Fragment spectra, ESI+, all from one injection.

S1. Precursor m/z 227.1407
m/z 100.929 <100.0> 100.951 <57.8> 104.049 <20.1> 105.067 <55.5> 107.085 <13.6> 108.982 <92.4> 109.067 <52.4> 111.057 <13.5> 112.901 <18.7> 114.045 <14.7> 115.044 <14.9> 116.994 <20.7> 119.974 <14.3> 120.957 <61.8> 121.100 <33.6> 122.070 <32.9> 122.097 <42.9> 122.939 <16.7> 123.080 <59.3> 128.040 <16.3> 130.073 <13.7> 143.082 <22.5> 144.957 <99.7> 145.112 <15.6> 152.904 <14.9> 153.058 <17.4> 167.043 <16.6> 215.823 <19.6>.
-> Small ions: 122.097 C8H12N+. No confident formula. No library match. It comes off at 1328 s.

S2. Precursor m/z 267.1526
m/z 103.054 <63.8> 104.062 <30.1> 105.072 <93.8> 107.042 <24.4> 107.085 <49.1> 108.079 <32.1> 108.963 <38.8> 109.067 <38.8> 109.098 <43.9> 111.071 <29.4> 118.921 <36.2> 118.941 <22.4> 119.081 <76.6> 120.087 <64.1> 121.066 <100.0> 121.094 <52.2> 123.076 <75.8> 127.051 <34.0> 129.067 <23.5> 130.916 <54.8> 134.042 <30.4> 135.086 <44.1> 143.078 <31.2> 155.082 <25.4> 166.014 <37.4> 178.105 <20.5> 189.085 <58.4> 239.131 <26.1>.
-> Mass differences fit C6H10O4 to 121.094. Small ions: 107.085 C8H11+, 103.054 C8H7+. No confident formula. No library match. It comes off at 1323 s.

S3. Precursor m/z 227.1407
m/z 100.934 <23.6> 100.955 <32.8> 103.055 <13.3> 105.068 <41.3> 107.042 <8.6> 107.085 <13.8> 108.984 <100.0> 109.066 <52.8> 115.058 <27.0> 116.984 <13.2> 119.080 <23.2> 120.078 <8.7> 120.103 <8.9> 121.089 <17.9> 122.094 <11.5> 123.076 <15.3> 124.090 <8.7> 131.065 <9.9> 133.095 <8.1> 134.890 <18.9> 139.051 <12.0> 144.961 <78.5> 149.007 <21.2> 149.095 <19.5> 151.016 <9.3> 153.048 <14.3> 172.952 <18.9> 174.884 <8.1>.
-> Small ions: 139.051 C6H7N2O2+, 120.103 C5H14NO2+, 107.085 C8H11+. No confident formula. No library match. It comes off at 1341 s.

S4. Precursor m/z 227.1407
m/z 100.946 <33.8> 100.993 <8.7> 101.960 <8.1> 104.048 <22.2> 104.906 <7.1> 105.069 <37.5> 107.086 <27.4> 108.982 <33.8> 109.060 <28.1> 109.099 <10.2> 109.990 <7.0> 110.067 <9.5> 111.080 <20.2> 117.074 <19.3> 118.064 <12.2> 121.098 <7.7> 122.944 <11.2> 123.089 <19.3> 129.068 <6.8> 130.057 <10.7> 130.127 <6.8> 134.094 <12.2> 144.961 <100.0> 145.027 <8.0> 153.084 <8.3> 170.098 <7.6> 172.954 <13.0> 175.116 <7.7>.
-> Small ions: 107.086 C8H11+, 105.069 C8H9+. No confident formula. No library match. It comes off at 1324 s.

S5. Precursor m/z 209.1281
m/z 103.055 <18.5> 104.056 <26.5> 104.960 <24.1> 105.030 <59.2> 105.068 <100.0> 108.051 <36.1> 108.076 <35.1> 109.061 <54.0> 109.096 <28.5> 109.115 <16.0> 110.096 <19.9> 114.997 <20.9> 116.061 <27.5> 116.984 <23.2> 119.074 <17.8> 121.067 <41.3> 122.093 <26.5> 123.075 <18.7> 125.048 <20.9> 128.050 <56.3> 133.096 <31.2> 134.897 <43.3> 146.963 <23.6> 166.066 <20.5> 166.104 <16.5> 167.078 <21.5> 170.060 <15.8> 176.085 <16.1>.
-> Tentative composition C11H17N2O2+. This scan alone may not settle the call. Much of the strong signal is not assigned to this ion. It comes off at 1319 s.

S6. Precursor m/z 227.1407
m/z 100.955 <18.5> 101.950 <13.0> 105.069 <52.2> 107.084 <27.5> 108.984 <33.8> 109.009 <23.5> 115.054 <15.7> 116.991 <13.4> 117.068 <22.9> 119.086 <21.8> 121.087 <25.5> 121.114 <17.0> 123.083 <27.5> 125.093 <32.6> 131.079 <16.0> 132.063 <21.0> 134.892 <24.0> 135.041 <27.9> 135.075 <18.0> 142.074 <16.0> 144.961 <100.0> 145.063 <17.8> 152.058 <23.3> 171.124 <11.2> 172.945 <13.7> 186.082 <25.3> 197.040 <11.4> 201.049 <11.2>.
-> Tentative composition C11H19N2O3+. This ion alone may not settle the call. Much of the strong signal is not assigned to this ion. It comes off at 1330 s.

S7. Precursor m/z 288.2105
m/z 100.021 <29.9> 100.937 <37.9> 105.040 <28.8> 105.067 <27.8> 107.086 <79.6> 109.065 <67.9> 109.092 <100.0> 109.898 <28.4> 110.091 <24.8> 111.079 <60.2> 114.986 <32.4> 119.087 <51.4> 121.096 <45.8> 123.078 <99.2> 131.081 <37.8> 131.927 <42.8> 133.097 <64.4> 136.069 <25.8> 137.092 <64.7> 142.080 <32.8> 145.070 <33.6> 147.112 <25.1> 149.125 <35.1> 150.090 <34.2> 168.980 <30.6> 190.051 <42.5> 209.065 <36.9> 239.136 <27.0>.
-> No confident formula. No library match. It comes off at 1313 s.

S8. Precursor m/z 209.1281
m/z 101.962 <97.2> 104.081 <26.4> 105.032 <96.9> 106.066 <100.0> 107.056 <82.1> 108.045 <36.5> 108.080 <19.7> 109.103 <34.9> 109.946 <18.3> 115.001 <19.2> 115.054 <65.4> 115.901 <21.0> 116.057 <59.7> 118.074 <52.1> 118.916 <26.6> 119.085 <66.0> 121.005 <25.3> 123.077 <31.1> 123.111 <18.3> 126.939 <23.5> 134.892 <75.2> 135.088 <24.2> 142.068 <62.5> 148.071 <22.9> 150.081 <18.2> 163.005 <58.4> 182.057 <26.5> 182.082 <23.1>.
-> Tentative composition C11H17N2O2+. This scan alone may not settle the call. Much of the strong signal is not assigned to this ion. It comes off at 1314 s.

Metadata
Listed for the study as a whole: rat, mouse
Acquired on: 6530 QTOF/MS
Preparation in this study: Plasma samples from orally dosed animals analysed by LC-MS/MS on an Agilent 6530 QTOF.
Time: 1 h
Material: plasma
Title: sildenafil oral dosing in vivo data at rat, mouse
Tags: sildenafil, in vivo, oral dosing, rat, mouse
